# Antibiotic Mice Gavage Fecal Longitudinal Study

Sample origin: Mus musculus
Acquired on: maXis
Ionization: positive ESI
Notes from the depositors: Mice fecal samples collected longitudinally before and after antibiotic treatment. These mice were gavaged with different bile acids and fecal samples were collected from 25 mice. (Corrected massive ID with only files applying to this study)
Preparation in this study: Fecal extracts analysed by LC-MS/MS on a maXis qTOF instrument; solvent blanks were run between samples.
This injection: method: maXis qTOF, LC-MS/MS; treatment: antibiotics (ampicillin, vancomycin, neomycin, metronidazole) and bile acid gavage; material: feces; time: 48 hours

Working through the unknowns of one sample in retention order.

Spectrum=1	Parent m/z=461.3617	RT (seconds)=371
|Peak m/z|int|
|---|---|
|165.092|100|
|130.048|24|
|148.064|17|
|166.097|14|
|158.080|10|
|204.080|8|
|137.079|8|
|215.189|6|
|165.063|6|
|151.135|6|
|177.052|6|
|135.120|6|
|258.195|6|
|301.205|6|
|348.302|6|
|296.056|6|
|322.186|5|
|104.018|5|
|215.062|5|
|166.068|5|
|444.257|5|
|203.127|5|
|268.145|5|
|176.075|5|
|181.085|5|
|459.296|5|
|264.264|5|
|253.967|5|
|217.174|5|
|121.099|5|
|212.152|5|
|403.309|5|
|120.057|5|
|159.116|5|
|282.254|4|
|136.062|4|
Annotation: Likely formula C29H48O4 ([M+H]+, ion C29H49O4+). Likely class: Prenol lipids.
Fragment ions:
- 159.116 C12H15+
- 165.092 C10H13O2+
- 181.085 C10H13O3+
- 203.127 C10H19O4+
Chance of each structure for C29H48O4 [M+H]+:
- 13'-carboxy-alpha-tocopherol, Cc1c(C)c2c(c(C)c1O)CCC(C)(CCCC(C)CCCC(C)CCCC(C)C(=O)O)O2: 0.34
- other: 0.66

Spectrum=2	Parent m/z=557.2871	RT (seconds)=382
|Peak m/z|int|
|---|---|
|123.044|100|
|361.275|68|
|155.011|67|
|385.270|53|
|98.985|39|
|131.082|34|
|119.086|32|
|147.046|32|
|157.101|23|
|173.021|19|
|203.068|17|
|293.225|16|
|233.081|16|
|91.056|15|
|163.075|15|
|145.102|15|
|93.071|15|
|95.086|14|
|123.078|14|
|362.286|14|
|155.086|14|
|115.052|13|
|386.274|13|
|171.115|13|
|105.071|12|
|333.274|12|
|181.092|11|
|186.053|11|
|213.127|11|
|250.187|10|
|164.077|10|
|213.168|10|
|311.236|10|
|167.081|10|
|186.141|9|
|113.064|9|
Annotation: Low-mass fragments fit 157.101 C12H13+, 155.086 C12H11+, 123.044 C7H7O2+, 119.086 C9H11+, 95.086 C7H11+.

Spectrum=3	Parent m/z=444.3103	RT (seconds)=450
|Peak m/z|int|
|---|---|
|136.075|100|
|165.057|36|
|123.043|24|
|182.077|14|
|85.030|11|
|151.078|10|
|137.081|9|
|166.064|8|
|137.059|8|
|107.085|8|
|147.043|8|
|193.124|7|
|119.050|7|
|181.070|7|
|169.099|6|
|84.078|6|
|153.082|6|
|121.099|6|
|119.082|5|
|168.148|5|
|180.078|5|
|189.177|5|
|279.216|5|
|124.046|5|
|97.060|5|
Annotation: Likely formula C27H41NO4 ([M+H]+, ion C27H42NO4+). Likely class: Carboxylic acids and derivatives.
Fragment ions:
- 107.085 C8H11+
- 119.050 C8H7O+
- 136.075 C8H10NO+
- 137.059 C8H9O2+
- 147.043 C9H7O2+
- 165.057 C12H7N+•
- 166.064 C12H8N+

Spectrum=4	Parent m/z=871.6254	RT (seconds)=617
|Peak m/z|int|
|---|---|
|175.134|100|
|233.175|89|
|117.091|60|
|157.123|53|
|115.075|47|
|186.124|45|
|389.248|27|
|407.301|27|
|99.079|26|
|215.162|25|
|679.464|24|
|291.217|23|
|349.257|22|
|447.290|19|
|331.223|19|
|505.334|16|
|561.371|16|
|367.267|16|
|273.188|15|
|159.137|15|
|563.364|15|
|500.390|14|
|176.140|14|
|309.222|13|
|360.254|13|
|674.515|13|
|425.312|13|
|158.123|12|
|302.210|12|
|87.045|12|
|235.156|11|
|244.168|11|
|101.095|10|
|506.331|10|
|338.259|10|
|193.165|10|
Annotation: Low-mass fragments fit 117.091 C6H13O2+, 87.045 C4H7O2+.

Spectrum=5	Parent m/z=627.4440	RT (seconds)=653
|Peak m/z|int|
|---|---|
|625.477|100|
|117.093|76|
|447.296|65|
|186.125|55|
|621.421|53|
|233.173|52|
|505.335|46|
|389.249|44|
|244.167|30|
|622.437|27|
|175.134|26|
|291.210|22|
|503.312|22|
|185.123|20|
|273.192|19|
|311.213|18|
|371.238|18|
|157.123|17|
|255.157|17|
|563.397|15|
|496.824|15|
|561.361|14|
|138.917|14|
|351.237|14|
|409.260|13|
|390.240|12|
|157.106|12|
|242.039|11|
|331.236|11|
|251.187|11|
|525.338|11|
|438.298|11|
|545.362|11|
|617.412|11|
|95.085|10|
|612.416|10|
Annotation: Low-mass fragments fit 157.123 C9H17O2+, 95.085 C7H11+.

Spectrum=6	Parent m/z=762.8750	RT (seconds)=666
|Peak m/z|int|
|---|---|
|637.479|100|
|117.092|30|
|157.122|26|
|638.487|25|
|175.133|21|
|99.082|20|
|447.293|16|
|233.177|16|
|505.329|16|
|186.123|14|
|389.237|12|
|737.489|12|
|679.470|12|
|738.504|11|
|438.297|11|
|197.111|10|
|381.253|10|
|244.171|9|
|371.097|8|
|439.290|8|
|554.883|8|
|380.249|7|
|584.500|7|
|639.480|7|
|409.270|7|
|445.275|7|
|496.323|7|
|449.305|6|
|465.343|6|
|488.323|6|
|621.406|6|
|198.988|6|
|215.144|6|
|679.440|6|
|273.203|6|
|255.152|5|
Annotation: Low-mass fragments fit 117.092 C6H13O2+.
